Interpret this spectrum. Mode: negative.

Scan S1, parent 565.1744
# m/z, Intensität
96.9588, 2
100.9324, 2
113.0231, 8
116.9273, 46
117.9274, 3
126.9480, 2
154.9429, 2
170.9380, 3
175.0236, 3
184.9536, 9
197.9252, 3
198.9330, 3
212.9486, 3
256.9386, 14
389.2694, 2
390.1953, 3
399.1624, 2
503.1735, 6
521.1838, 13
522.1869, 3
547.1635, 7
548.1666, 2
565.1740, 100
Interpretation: Precursor loses H2O to 547.1635, CO2 to 521.1838. No formula scored well. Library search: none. Energy setting: 25.

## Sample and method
Organism listed for the study: Homo sapiens
Data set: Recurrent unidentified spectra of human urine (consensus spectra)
